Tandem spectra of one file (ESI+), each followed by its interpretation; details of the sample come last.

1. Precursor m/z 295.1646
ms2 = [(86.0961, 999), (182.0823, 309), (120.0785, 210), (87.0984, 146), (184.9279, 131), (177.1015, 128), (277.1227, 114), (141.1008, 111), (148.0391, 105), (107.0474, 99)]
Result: Tentative composition C15H23N2O4+. Class: Carboxylic acids and derivatives. Eluted at 117 s.
Ranked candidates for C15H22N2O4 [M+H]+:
  H-Leu-Tyr-OH, CC(C)CC(N)C(=O)NC(Cc1ccc(O)cc1)C(=O)O 14%
  Ile-Tyr, CCC(C)C(N)C(=O)NC(Cc1ccc(O)cc1)C(=O)O 5%
  other 81%
Peaks:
  86.0961 C5H12N+
  141.1008 C7H13N2O+
  148.0391 C8H6NO2+
  177.1015 C10H13N2O+
  182.0823 C12H10N2+•

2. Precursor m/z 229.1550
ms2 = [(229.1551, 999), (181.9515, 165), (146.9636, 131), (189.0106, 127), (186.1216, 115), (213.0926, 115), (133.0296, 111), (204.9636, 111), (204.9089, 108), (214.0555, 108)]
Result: Tentative composition C11H21N2O3+. A better scan would help confirm this. Some main peaks are unassigned, so the spectrum may be mixed. Eluted at 58 s.

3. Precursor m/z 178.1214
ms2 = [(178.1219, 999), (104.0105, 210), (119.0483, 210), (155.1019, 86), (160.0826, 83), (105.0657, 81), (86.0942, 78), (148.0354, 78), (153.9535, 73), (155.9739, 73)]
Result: Precursor loses C3H9N to 119.0483. Low-mass fragments fit 119.0483 C8H7O+. Eluted at 117 s.

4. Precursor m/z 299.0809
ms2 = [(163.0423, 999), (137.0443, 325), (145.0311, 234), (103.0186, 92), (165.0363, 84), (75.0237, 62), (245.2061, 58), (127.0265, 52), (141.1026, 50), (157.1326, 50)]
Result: Likely 5'-Methylthioinosine, CSCC1OC(n2cnc3c(=O)[nH]cnc32)C(O)C1O or a close isomer (C11H14N4O4S, [M+H]+). Class: 5'-deoxyribonucleosides. Eluted at 119 s.
Ranked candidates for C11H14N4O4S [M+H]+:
  5'-Methylthioinosine, CSCC1OC(n2cnc3c(=O)[nH]cnc32)C(O)C1O 48%
  CSC1OC(Cn2cnc3c(=O)[nH]cnc32)C(O)C1O 8%
  CSC1C(O)C(CO)OC1n1cnc2c(=O)[nH]cnc21 3%
  other 41%
Peaks:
  141.1026 C7H13N2O+
  145.0311 C6H9O2S+
  163.0423 C6H11O3S+
  165.0363 C9H9OS+

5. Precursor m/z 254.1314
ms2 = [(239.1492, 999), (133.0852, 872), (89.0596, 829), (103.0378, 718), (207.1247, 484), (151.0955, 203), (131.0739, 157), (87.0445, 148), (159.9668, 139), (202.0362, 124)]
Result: Reads as magnesium adduct ion (MgC8H21N3O3Na+). Eluted at 113 s.

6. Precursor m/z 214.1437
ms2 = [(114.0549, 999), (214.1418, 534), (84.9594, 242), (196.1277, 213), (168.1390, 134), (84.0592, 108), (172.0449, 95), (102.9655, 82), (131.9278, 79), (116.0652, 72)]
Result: Ion C11H20NO3+, likely [M+H]+ of C11H19NO3; structure open. A better scan would help confirm this. Eluted at 61 s.
Peaks:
  114.0549 C5H8NO2+
  214.1418 C11H20NO3+ precursor

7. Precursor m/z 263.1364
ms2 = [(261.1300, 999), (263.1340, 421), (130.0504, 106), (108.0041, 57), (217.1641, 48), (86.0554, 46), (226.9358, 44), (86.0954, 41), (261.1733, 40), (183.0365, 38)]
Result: Tentative composition C12H20N2NaO3+. This ion alone may not settle the call. Eluted at 112 s.

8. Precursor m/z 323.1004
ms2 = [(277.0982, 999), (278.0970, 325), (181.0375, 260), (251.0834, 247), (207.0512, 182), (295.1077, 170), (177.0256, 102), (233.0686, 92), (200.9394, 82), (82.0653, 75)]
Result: Tentative composition C11H20N2O7P+. A better scan would help confirm this. Eluted at 111 s.

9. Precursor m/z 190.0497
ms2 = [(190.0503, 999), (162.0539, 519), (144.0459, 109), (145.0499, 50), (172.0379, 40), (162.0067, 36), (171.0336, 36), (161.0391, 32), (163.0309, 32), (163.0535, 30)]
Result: Ion C10H8NO3+, likely [M+H]+ of C10H7NO3; structure open. A better scan would help confirm this. Eluted at 116 s.
Ranked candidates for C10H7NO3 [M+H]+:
  Kynurenic acid, O=C(O)c1cc(=O)c2ccccc2[nH]1 28%
  8-hydroxy-2-quinolinecarboxylic acid, O=C(O)c1ccc2cccc(O)c2n1 8%
  other 64%
Peaks:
  162.0539 C9H8NO2+ loss of CO
  172.0379 C10H6NO2+ loss of H2O
  190.0503 C10H8NO3+ precursor

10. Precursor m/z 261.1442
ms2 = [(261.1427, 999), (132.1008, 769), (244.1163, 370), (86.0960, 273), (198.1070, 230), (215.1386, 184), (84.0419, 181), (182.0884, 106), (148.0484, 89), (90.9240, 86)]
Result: [M+H]+ of C11H20N2O5; a weak lead is gamma-Glutamylleucine, CC(C)CC(NC(=O)CCC(N)C(=O)O)C(=O)O or something close to it. Class: Carboxylic acids and derivatives. Eluted at 93 s.
Ranked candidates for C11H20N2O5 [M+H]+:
  gamma-Glu-Ile, CCC(C)C(NC(=O)CCC(N)C(=O)O)C(=O)O 30%
  gamma-Glutamylleucine, CC(C)CC(NC(=O)CCC(N)C(=O)O)C(=O)O 29%
  2-[[(4S)-4-amino-4-carboxybutanoyl]amino]hexanoic acid, CCCCC(NC(=O)CCC(N)C(=O)O)C(=O)O 5%
  other 36%
Peaks:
  86.0960 C5H12N+
  132.1008 C6H14NO2+
  215.1386 C10H19N2O3+ loss of CH2O2
  244.1163 C11H18NO5+ loss of NH3
  261.1427 C11H21N2O5+ precursor

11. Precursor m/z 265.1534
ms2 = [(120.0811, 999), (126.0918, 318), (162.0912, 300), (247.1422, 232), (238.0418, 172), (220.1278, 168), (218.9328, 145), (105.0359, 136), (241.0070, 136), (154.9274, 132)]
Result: Precursor loses H2O to 247.1422. Eluted at 127 s.

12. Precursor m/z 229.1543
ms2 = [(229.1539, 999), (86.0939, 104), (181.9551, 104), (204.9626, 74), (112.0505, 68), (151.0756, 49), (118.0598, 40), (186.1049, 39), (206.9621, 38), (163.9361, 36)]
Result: Composition C11H21N2O3+; not identified further. A better scan would help confirm this. Eluted at 81 s.

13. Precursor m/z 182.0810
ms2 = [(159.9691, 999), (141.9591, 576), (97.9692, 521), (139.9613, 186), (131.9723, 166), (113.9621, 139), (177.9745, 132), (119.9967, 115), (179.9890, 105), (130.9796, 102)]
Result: Tentative composition C9H12NO3+. Some main peaks are unassigned, so the spectrum may be mixed. Eluted at 78 s.

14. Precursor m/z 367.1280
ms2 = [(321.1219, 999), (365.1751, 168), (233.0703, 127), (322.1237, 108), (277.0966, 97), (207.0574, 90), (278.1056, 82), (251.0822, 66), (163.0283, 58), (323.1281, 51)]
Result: Ion C20H19N2O5+, likely [M+H]+ of C20H18N2O5; structure open. A better scan would help confirm this. Eluted at 131 s.
Peaks:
  233.0703 C15H9N2O+
  277.0966 C17H13N2O2+ loss of C3H6O3
  321.1219 C19H17N2O3+ loss of CH2O2

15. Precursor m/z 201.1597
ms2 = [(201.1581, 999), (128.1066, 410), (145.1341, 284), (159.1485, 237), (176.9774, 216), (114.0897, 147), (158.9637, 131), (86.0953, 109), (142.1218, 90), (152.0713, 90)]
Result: Ion C10H21N2O2+, likely [M+H]+ of C10H20N2O2; structure open. Eluted at 123 s.

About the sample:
Organism or sample type: Homo sapiens
Acquired on: maXis
Study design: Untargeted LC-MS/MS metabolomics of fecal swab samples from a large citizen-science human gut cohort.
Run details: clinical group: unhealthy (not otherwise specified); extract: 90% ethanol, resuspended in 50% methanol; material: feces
Data set: AmericanGut3K dataset
Tags: Fecal
